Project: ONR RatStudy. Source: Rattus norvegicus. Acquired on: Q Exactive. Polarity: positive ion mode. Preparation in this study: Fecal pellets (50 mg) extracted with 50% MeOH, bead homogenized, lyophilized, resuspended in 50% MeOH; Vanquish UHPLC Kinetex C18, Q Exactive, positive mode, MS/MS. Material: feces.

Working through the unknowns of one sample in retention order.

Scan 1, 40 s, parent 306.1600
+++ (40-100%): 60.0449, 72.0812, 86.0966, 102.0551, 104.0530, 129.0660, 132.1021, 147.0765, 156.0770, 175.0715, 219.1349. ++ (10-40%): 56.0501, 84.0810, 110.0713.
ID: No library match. No formula scored well. Small ions: 102.0551 C4H8NO2+, 86.0966 C5H12N+, 84.0810 C5H10N+, 72.0812 C4H10N+, 60.0449 C2H6NO+, 56.0501 C3H6N+. Possible markers: 86.0966 (leucine or isoleucine immonium), 84.0810 (lysine or pipecolate immonium).

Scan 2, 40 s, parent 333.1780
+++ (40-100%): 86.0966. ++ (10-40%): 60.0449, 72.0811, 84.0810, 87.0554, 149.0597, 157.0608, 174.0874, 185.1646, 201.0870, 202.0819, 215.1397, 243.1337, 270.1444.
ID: Tentatively Leu-Asn-Ser, CC(C)CC(N)C(=O)NC(CC(N)=O)C(=O)NC(CO)C(=O)O or a related isomer (C13H24N4O6, [M+H]+).
Assigned peaks: 60.0449 C2H6NO+; 72.0811 C4H10N+; 84.0810 C5H10N+; 86.0966 C5H12N+; 87.0554 C3H7N2O+; 149.0597 C9H9O2+; 157.0608 C6H9N2O3+; 174.0874 C6H12N3O3+; 185.1646 C10H21N2O+; 201.0870 C8H13N2O4+; 202.0819 C7H12N3O4+; 215.1397 C10H19N2O3+; 243.1337 C11H19N2O4+ (C2H6N2O2 lost); 270.1444 C12H20N3O4+ (CH5NO2 lost)

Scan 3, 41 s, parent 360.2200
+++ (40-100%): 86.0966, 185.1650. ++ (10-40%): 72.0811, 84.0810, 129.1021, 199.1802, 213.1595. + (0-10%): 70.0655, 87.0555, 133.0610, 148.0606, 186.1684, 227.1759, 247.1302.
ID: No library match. No formula scored well. Small ions: 86.0966 C5H12N+, 84.0810 C5H10N+, 72.0811 C4H10N+, 70.0655 C4H8N+.

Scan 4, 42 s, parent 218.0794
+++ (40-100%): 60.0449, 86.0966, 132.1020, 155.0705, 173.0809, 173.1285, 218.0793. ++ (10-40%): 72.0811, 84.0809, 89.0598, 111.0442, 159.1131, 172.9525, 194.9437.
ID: Best ion formula, uncertain: C10H13NNaO3+. This ion alone may not settle the call.

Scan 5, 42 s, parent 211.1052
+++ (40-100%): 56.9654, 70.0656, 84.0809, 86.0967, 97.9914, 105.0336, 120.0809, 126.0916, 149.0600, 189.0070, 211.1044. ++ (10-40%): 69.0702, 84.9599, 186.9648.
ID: Best ion formula, uncertain: C8H16N2NaO3+.
Assigned peaks: 69.0702 C5H9+; 70.0656 C4H8N+; 84.0809 C5H10N+; 86.0967 C5H12N+; 105.0336 C7H5O+; 120.0809 C8H10N+ (H6NNaO3 lost); 126.0916 C7H12NO+ (CH4NNaO2 lost); 211.1044 C8H16N2NaO3+ (precursor)

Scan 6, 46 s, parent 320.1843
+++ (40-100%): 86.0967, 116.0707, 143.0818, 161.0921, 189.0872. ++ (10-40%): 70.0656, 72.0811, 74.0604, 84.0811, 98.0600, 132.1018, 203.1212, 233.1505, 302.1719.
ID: C13H26N3O6+; most likely C13H25N3O6 as [M+H]+. No structure assigned. This scan alone may not settle the call.
Ranked candidates for C13H25N3O6 [M+H]+: 7% Ser-Thr-Ile, CCC(C)C(NC(=O)C(NC(=O)C(N)CO)C(C)O)C(=O)O; 6% Ser-Thr-Leu, CC(C)CC(NC(=O)C(NC(=O)C(N)CO)C(C)O)C(=O)O; 87% none of these
Assigned peaks: 70.0656 C4H8N+; 72.0811 C4H10N+; 74.0604 C3H8NO+; 84.0811 C5H10N+; 86.0967 C5H12N+; 98.0600 C5H8NO+; 116.0707 C5H10NO2+; 132.1018 C6H14NO2+; 143.0818 C6H11N2O2+; 161.0921 C6H13N2O3+; 189.0872 C7H13N2O4+; 233.1505 C10H21N2O4+ (C3H5NO2 lost); 302.1719 C13H24N3O5+ (H2O lost)

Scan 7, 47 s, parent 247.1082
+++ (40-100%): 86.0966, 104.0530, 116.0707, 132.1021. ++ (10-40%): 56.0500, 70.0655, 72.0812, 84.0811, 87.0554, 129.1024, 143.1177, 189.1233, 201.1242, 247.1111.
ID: Best ion formula, uncertain: C13H15N2O3+. This scan alone may not settle the call.

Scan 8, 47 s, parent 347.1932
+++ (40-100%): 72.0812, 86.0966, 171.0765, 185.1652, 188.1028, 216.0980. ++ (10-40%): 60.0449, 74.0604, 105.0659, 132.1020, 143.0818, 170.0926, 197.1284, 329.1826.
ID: Tentatively Ser-Gln-Ile, CCC(C)C(NC(=O)C(CCC(N)=O)NC(=O)C(N)CO)C(=O)O or a related isomer (C14H26N4O6, [M+H]+). Class: Carboxylic acids and derivatives.
Ranked candidates for C14H26N4O6 [M+H]+: 12% Ser-Gln-Ile, CCC(C)C(NC(=O)C(CCC(N)=O)NC(=O)C(N)CO)C(=O)O; 5% Gln-Ser-Ile, CCC(C)C(NC(=O)C(CO)NC(=O)C(N)CCC(N)=O)C(=O)O; 4% Ser-Gln-Leu, CC(C)CC(NC(=O)C(CCC(N)=O)NC(=O)C(N)CO)C(=O)O; 3% Gln-Ser-Leu, CC(C)CC(NC(=O)C(CO)NC(=O)C(N)CCC(N)=O)C(=O)O; 76% none of these
Assigned peaks: 60.0449 C2H6NO+; 72.0812 C4H10N+; 74.0604 C3H8NO+; 86.0966 C5H12N+; 105.0659 C3H9N2O2+; 132.1020 C6H14NO2+; 143.0818 C6H11N2O2+; 170.0926 C7H12N3O2+; 171.0765 C7H11N2O3+; 185.1652 C10H21N2O+; 188.1028 C7H14N3O3+; 197.1284 C10H17N2O2+; 216.0980 C8H14N3O4+; 329.1826 C14H25N4O5+ (H2O lost)

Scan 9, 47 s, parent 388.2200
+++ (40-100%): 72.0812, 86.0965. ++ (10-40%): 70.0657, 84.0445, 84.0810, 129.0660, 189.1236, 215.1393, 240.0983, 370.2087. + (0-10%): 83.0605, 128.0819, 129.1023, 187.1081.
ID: Best ion formula, uncertain: C16H30N5O6+.
Assigned peaks: 70.0657 C4H8N+; 72.0812 C4H10N+; 83.0605 C4H7N2+; 84.0445 C4H6NO+; 84.0810 C5H10N+; 86.0965 C5H12N+; 128.0819 C5H10N3O+; 129.0660 C5H9N2O2+; 129.1023 C6H13N2O+; 187.1081 C8H15N2O3+; 189.1236 C8H17N2O3+; 215.1393 C10H19N2O3+; 240.0983 C10H14N3O4+; 370.2087 C16H28N5O5+ (H2O lost)

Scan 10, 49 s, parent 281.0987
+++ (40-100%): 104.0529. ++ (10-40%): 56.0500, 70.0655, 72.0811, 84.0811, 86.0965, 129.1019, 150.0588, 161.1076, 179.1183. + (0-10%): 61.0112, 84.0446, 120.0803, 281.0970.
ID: [M+H]+ of C10H20N2O3S2; probably H-met-met-oh, CSCCC(N)C(=O)NC(CCSC)C(=O)O or a near isomer. Class: Carboxylic acids and derivatives.
Ranked candidates for C10H20N2O3S2 [M+H]+: 72% H-met-met-oh, CSCCC(N)C(=O)NC(CCSC)C(=O)O; 3% CSCCC(N)C(=O)OC(=O)C(N)CCSC; 25% none of these
Assigned peaks: 56.0500 C3H6N+; 61.0112 C2H5S+; 70.0655 C4H8N+; 72.0811 C4H10N+; 84.0446 C4H6NO+; 84.0811 C5H10N+; 86.0965 C5H12N+; 104.0529 C4H10NS+; 120.0803 C8H10N+; 129.1019 C6H13N2O+; 150.0588 C5H12NO2S+; 161.1076 C10H13N2+; 179.1183 C10H15N2O+; 281.0970 C10H21N2O3S2+ (precursor)

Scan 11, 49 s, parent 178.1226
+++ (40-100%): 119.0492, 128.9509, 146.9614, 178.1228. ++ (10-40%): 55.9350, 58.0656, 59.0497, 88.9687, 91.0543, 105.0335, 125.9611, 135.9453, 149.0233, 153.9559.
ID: Composition C11H16NO+; not identified further. Some main peaks are unassigned, so the spectrum may be mixed.

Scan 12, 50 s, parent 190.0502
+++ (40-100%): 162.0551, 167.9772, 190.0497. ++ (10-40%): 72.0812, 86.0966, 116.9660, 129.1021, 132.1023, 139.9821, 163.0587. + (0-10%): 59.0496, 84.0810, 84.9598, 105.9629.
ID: Tentatively Kynurenic acid, O=C(O)c1cc(=O)c2ccccc2[nH]1 or a related isomer (C10H7NO3, [M+H]+).

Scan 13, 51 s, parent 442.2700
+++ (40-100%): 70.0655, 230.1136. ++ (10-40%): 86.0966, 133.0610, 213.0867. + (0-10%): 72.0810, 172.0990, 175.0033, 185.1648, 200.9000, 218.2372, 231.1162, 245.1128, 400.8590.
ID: Best ion formula, uncertain: C25H36N3O4+. The call may need more than this one scan.
Ranked candidates for C25H35N3O4 [M+H]+: 10% O=C(CCc1ccccc1O)NCCCCNCCCNC(=O)CCc1ccccc1O (in silico); 90% none of these
Assigned peaks: 70.0655 C4H8N+; 86.0966 C5H12N+; 133.0610 C4H9N2O3+; 185.1648 C10H21N2O+; 213.0867 C9H13N2O4+; 230.1136 C9H16N3O4+

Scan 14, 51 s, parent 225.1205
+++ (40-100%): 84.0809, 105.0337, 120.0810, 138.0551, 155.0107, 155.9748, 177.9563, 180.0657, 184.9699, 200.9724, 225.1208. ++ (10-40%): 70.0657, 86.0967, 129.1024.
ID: Best ion formula, uncertain: C9H18N2NaO3+. This ion alone may not settle the call.

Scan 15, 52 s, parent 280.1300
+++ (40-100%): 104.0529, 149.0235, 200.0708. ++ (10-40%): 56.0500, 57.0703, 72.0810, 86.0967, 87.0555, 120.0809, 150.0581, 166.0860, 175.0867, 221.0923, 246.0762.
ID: [M+H]+ of C13H17N3O4: asparaginyl-phenylalanine, NC(=O)CC(N)C(=O)NC(Cc1ccccc1)C(=O)O, or an isomer much like it. Class: Carboxylic acids and derivatives.
Ranked candidates for C13H17N3O4 [M+H]+: 92% asparaginyl-phenylalanine, NC(=O)CC(N)C(=O)NC(Cc1ccccc1)C(=O)O; 8% none of these
Assigned peaks: 56.0500 C3H6N+; 57.0703 C4H9+; 72.0810 C4H10N+; 86.0967 C5H12N+; 87.0555 C3H7N2O+; 120.0809 C8H10N+; 149.0235 C8H5O3+; 166.0860 C9H12NO2+; 175.0867 C10H11N2O+; 200.0708 C12H10NO2+ (CH8N2O2 lost); 221.0923 C11H13N2O3+ (C2H5NO lost)

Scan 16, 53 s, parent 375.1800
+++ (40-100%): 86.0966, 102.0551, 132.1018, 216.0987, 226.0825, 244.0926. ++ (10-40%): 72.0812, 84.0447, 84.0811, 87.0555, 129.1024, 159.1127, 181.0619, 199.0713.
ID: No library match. No formula scored well. Small ions: 102.0551 C4H8NO2+, 87.0555 C3H7N2O+, 86.0966 C5H12N+, 84.0811 C5H10N+, 84.0447 C4H6NO+, 72.0812 C4H10N+. Possible markers: 86.0966 (leucine or isoleucine immonium), 84.0811 (lysine or pipecolate immonium), 84.0447 (glutamate or glutamine fragment).

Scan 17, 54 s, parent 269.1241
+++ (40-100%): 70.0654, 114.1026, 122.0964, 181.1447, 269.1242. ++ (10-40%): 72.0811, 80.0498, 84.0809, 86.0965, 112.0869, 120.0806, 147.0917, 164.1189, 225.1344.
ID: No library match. Formula candidates: C11H17N4O4+ (95% of fragment height). Neutral losses: CO2 to 225.1344. Small ions: 147.0917 C9H11N2+, 122.0964 C8H12N+, 120.0806 C8H10N+, 86.0965 C5H12N+, 84.0809 C5H10N+, 80.0498 C5H6N+, 72.0811 C4H10N+, 70.0654 C4H8N+. Possible markers: 120.0806 (phenylalanine immonium), 86.0965 (leucine or isoleucine immonium), 84.0809 (lysine or pipecolate immonium).

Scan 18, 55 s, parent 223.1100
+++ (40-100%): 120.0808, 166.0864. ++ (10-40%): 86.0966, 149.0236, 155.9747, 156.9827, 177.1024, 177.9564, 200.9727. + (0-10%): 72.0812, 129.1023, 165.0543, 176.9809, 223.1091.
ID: [M+H]+ of C11H14N2O3; probably Glycyl-phenylalanine, NCC(=O)NC(Cc1ccccc1)C(=O)O or a near isomer.
Ranked candidates for C11H14N2O3 [M+H]+: 84% Glycyl-phenylalanine, NCC(=O)NC(Cc1ccccc1)C(=O)O; 16% none of these
Assigned peaks: 72.0812 C4H10N+; 86.0966 C5H12N+; 120.0808 C8H10N+; 149.0236 C8H5O3+ (C3H10N2 lost); 165.0543 C9H9O3+ (C2H6N2 lost); 166.0864 C9H12NO2+ (C2H3NO lost); 177.1024 C10H13N2O+ (CH2O2 lost); 223.1091 C11H15N2O3+ (precursor)

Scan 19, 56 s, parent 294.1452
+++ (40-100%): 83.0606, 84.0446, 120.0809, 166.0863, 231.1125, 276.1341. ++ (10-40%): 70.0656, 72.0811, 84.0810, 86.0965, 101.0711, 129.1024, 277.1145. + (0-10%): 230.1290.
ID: Tentatively Gln-Phe, NC(=O)CCC(N)C(=O)NC(Cc1ccccc1)C(=O)O or a related isomer (C14H19N3O4, [M+H]+). Class: Carboxylic acids and derivatives.
Ranked candidates for C14H19N3O4 [M+H]+: 68% Gln-Phe, NC(=O)CCC(N)C(=O)NC(Cc1ccccc1)C(=O)O; 32% none of these
Assigned peaks: 70.0656 C4H8N+; 72.0811 C4H10N+; 83.0606 C4H7N2+; 84.0446 C4H6NO+; 84.0810 C5H10N+; 86.0965 C5H12N+; 101.0711 C4H9N2O+; 120.0809 C8H10N+; 129.1024 C6H13N2O+; 166.0863 C9H12NO2+; 230.1290 C13H16N3O+ (CH2O2 + H2O lost); 231.1125 C13H15N2O2+ (CH5NO2 lost); 276.1341 C14H18N3O3+ (H2O lost)

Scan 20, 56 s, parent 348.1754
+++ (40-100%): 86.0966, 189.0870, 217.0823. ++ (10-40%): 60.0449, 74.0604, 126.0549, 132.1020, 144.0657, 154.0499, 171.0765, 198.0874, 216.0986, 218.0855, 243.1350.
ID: Tentatively Ser-Glu-Ile, CCC(C)C(NC(=O)C(CCC(=O)O)NC(=O)C(N)CO)C(=O)O or a related isomer (C14H25N3O7, [M+H]+).
Ranked candidates for C14H25N3O7 [M+H]+: 24% Ser-Glu-Leu, CC(C)CC(NC(=O)C(CCC(=O)O)NC(=O)C(N)CO)C(=O)O; 7% Ser-Glu-Ile, CCC(C)C(NC(=O)C(CCC(=O)O)NC(=O)C(N)CO)C(=O)O; 69% none of these
Assigned peaks: 60.0449 C2H6NO+; 74.0604 C3H8NO+; 86.0966 C5H12N+; 126.0549 C6H8NO2+; 132.1020 C6H14NO2+; 144.0657 C6H10NO3+; 154.0499 C7H8NO3+; 171.0765 C7H11N2O3+; 189.0870 C7H13N2O4+; 198.0874 C8H12N3O3+; 216.0986 C8H14N3O4+; 217.0823 C8H13N2O5+; 243.1350 C11H19N2O4+

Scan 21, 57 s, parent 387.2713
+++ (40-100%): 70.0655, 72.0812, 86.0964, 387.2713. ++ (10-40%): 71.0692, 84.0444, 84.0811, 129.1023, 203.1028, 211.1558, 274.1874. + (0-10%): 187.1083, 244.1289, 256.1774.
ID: Tentatively isoleucylvalylarginine, CCC(C)C(N)C(=O)NC(C(=O)NC(CCCN=C(N)N)C(=O)O)C(C)C or a related isomer (C17H34N6O4, [M+H]+). Class: Polypeptides.
Assigned peaks: 70.0655 C4H8N+; 72.0812 C4H10N+; 84.0444 C4H6NO+; 84.0811 C5H10N+; 86.0964 C5H12N+; 129.1023 C6H13N2O+; 187.1083 C8H15N2O3+; 211.1558 C10H19N4O+; 244.1289 C10H18N3O4+; 256.1774 C11H22N5O2+; 274.1874 C11H24N5O3+; 387.2713 C17H35N6O4+ (precursor)

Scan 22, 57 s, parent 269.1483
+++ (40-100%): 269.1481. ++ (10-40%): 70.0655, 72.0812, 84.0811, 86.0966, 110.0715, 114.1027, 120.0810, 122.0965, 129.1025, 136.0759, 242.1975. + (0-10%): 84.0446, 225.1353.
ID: C11H22N2NaO4+; most likely C11H22N2O4 as [M+Na]+. No structure assigned. This ion alone may not settle the call.
Assigned peaks: 70.0655 C4H8N+; 72.0812 C4H10N+; 84.0446 C4H6NO+; 84.0811 C5H10N+; 86.0966 C5H12N+; 120.0810 C8H10N+; 122.0965 C8H12N+; 129.1025 C6H13N2O+; 136.0759 C8H10NO+; 269.1481 C11H22N2NaO4+ (precursor)

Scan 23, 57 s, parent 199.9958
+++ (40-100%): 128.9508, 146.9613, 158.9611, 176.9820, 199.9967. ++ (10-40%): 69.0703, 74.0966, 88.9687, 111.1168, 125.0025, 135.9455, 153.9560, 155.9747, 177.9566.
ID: Reads as inorganic or metal-containing ion.

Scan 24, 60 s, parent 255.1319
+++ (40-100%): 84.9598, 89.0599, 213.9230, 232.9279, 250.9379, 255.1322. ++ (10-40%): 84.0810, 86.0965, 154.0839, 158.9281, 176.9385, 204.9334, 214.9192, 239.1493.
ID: C10H20N2NaO4+; most likely C10H20N2O4 as [M+Na]+. No structure assigned. Some main peaks are unassigned, so the spectrum may be mixed.

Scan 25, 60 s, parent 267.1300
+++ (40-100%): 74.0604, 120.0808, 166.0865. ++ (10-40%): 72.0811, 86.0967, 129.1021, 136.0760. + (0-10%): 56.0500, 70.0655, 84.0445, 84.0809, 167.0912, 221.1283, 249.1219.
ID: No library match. No formula scored well. Small ions: 86.0967 C5H12N+, 84.0809 C5H10N+, 84.0445 C4H6NO+, 74.0604 C3H8NO+, 72.0811 C4H10N+, 70.0655 C4H8N+, 56.0500 C3H6N+. Possible markers: 86.0967 (leucine or isoleucine immonium).

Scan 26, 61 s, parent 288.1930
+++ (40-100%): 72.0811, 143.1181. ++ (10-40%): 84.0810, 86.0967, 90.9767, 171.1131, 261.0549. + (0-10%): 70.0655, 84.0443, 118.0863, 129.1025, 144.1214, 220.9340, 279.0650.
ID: Tentatively Ala-Val-Val, CC(N)C(=O)NC(C(=O)NC(C(=O)O)C(C)C)C(C)C or a related isomer (C13H25N3O4, [M+H]+).
Ranked candidates for C13H25N3O4 [M+H]+: 59% Ala-Val-Val, CC(N)C(=O)NC(C(=O)NC(C(=O)O)C(C)C)C(C)C; 41% none of these
Assigned peaks: 70.0655 C4H8N+; 72.0811 C4H10N+; 84.0443 C4H6NO+; 84.0810 C5H10N+; 86.0967 C5H12N+; 118.0863 C5H12NO2+; 129.1025 C6H13N2O+; 143.1181 C7H15N2O+; 171.1131 C8H15N2O2+

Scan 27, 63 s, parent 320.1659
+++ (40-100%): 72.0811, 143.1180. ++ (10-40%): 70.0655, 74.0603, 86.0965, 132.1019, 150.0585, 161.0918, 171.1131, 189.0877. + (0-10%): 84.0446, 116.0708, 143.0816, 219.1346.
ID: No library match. No formula scored well. Small ions: 161.0918 C6H13N2O3+, 116.0708 C5H10NO2+, 86.0965 C5H12N+, 84.0446 C4H6NO+, 74.0603 C3H8NO+, 72.0811 C4H10N+, 70.0655 C4H8N+. Possible markers: 86.0965 (leucine or isoleucine immonium).

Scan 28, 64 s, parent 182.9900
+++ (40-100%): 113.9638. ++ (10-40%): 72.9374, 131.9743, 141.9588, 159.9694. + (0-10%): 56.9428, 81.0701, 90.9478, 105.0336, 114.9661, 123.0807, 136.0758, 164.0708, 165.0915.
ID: Reads as inorganic or metal-containing ion.

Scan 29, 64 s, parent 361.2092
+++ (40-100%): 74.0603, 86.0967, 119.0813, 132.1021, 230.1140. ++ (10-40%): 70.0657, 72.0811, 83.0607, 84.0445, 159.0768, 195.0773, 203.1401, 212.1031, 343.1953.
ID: Tentatively Thr-Gln-Ile, CCC(C)C(NC(=O)C(CCC(N)=O)NC(=O)C(N)C(C)O)C(=O)O or a related isomer (C15H28N4O6, [M+H]+).
Ranked candidates for C15H28N4O6 [M+H]+: 17% Thr-Gln-Leu, CC(C)CC(NC(=O)C(CCC(N)=O)NC(=O)C(N)C(C)O)C(=O)O; 9% Thr-Gln-Ile, CCC(C)C(NC(=O)C(CCC(N)=O)NC(=O)C(N)C(C)O)C(=O)O; 74% none of these
Assigned peaks: 70.0657 C4H8N+; 72.0811 C4H10N+; 74.0603 C3H8NO+; 83.0607 C4H7N2+; 84.0445 C4H6NO+; 86.0967 C5H12N+; 119.0813 C4H11N2O2+; 132.1021 C6H14NO2+; 159.0768 C6H11N2O3+; 195.0773 C9H11N2O3+; 203.1401 C9H19N2O3+; 212.1031 C9H14N3O3+; 230.1140 C9H16N3O4+
